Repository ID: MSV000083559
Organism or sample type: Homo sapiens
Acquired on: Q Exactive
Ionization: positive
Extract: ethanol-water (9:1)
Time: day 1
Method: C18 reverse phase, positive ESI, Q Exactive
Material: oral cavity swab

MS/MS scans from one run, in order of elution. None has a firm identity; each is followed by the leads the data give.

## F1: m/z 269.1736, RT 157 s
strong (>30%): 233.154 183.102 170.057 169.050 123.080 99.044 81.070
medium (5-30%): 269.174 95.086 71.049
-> Neutral losses: 2 H2O to 233.154. Small ions: 95.086 C7H11+, 81.070 C6H9+. No confident formula. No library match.

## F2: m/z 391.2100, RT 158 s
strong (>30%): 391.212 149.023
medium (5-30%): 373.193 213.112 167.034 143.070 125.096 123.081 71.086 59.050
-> Ion C22H31O6+, likely [M+H]+ of C22H30O6; structure open. A better scan would help confirm this. Estimated probability 0.73.

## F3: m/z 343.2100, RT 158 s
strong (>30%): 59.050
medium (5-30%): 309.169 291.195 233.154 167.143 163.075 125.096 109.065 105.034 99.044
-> Fragments: 233.154 C15H21O2+, 163.075 C10H11O2+, 125.096 C8H13O+, 105.034 C7H5O+, 99.044 C5H7O2+, 59.050 C3H7O+. Ion formula probably C18H31O6+. Estimated probability 0.78.

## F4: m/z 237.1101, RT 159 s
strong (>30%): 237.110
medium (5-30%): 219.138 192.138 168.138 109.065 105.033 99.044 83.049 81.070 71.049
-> Ion formula C11H18NaO4+; adduct and structure open. This ion alone may not settle the call. Estimated probability 0.90.

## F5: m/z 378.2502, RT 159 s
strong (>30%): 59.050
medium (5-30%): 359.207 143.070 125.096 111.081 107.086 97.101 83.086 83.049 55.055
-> Assigned ions: 143.070 C7H11O3+, 125.096 C8H13O+, 83.086 C6H11+, 59.050 C3H7O+. Ion C18H36NO7+, likely [M+NH4]+ of C18H32O7; structure open. Estimated probability 0.87.

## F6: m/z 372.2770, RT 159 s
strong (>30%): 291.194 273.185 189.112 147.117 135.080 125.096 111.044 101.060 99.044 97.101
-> Ion C20H38NO5+, likely [M+NH4]+ of C20H34O5; structure open. A better scan would help confirm this. Estimated probability 0.75.

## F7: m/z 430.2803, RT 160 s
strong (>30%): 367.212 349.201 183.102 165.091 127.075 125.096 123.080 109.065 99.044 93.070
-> Ion C22H40NO7+, likely [M+NH4]+ of C22H36O7; structure open. A better scan would help confirm this. Estimated probability 0.87.

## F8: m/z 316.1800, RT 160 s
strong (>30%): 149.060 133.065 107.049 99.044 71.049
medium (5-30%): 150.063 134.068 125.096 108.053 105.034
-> No confident formula. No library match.

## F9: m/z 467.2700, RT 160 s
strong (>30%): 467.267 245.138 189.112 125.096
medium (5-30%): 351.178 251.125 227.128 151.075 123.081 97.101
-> Small ions: 97.101 C7H13+. No confident formula. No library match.

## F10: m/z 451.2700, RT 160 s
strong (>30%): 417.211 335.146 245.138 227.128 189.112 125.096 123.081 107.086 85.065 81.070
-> Small ions: 107.086 C8H11+, 81.070 C6H9+. No confident formula. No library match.

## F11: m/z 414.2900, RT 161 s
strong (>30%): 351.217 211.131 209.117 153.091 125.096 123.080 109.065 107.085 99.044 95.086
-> Small ions: 107.085 C8H11+, 95.086 C7H11+. No confident formula. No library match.

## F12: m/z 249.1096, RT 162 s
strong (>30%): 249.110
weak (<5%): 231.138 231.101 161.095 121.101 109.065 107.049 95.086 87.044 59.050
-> Main product ions: 161.095 C9H14NaO+, 107.049 C7H7O+, 87.044 C4H7O2+, 59.050 C3H7O+. Ion C12H18NaO4+, likely [M+Na]+ of C12H18O4; structure open. Estimated probability 0.88.

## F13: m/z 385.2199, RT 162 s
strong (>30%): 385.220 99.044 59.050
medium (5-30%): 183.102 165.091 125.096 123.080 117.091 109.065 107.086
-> Ion formula probably C20H33O7+. This ion alone may not settle the call. Estimated probability 0.56.

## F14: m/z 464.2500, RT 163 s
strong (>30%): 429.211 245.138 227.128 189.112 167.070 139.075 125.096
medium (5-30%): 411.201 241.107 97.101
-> Fragment formulas: 245.138 C12H21O5+, 227.128 C12H19O4+. Ion formula probably C21H38NO10+.

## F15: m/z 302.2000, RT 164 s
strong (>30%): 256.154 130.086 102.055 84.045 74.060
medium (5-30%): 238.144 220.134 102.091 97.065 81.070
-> Small ions: 102.055 C4H8NO2+, 84.045 C4H6NO+, 74.060 C3H8NO+. Often a marker: 84.045 (glutamate or glutamine fragment); isomers are possible. No confident formula. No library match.

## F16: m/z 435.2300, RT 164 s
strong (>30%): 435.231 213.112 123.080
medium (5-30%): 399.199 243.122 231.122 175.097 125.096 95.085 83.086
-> Ion formula probably C26H36KO3+. This ion alone may not settle the call. Estimated probability 0.69.

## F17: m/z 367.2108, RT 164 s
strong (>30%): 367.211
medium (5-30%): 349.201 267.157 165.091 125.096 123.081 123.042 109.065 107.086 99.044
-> Neutral losses: H2O to 349.201. Ion C20H31O6+, likely [M+H]+ of C20H30O6; structure open. A better scan would help confirm this. Estimated probability 0.77.

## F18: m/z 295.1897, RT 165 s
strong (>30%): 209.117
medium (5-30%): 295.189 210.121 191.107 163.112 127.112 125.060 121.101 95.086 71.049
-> Assigned ions: 209.117 C12H17O3+, 127.112 C8H15O+, 125.060 C7H9O2+. Ion C17H27O4+, likely [M+H]+ of C17H26O4; structure open. Estimated probability 0.86.

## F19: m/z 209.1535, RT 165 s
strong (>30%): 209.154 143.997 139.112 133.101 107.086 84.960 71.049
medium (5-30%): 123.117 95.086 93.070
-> Assigned ions: 139.112 C9H15O+, 133.101 C10H13+, 71.049 C4H7O+. Ion C13H21O2+, likely [M+H]+ of C13H20O2; structure open. Estimated probability 0.75.

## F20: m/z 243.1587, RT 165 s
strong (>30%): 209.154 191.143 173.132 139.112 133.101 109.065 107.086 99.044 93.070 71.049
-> Peaks explained: 139.112 C9H15O+, 133.101 C10H13+, 99.044 C5H7O2+, 71.049 C4H7O+. Ion C13H23O4+, likely [M+H]+ of C13H22O4; structure open. Estimated probability 0.90.

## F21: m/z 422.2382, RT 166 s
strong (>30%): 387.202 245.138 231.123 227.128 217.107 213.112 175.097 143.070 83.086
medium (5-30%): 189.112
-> Neutral losses: H2O + NH3 to 387.202. Main product ions: 387.202 C19H31O8+, 213.112 C11H17O4+. Ion formula probably C19H36NO9+.

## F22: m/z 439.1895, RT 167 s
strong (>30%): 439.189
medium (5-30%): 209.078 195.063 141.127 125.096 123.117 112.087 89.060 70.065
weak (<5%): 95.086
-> Small ions: 123.117 C9H15+, 89.060 C4H9O2+, 70.065 C4H8N+. Often a marker: 89.060 (polyethylene glycol unit), 70.065 (proline immonium); isomers are possible. No confident formula. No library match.

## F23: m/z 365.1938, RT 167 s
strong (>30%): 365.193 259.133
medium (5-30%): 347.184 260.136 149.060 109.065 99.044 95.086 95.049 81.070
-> Neutral losses: H2O to 347.184. Ion formula probably C20H29O6+. A better scan would help confirm this. Estimated probability 0.83.

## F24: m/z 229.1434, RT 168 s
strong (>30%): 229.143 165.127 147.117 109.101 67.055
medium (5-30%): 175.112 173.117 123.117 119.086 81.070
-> Neutral losses: 3 H2O to 175.112, CH2O2 + H2O to 165.127. Fragments: 165.127 C11H17O+, 147.117 C11H15+, 119.086 C9H11+, 109.101 C8H13+, 81.070 C6H9+, 67.055 C5H7+. A weak lead: FA 12:2;O2, C12H20O4, [M+H]+. Estimated probability 0.68.

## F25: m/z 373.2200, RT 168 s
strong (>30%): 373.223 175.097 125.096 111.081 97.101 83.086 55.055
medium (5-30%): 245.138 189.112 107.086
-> Main product ions: 125.096 C8H13O+, 83.086 C6H11+. Ion C19H33O7+, likely [M+H]+ of C19H32O7; structure open. Estimated probability 0.71.

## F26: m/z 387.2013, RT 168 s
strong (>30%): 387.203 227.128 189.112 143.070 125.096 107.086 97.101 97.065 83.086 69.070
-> Ion C19H31O8+, likely [M+H]+ of C19H30O8; structure open. A better scan would help confirm this. Estimated probability 0.71.

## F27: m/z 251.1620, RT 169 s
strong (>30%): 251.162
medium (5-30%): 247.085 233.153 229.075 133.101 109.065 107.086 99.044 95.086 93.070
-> Neutral losses: H2O to 233.153. Small ions: 95.086 C7H11+. No confident formula. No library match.

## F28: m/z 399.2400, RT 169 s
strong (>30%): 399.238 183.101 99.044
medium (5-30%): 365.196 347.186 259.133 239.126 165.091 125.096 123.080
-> Ion formula probably C21H35O7+. A better scan would help confirm this. Estimated probability 0.70.

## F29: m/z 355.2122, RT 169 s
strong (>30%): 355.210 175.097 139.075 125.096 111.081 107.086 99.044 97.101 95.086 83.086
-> Assigned ions: 125.096 C8H13O+, 111.081 C7H11O+, 83.086 C6H11+. Ion formula probably C19H31O6+. Estimated probability 0.81.

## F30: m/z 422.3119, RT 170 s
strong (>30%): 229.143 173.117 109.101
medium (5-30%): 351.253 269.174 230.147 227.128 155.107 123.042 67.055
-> Assigned ions: 229.143 C12H21O4+, 173.117 C9H17O3+, 109.101 C8H13+. Probably MG 18:1;O3, C21H40O7, as [M+NH4]+. Estimated probability 0.73.
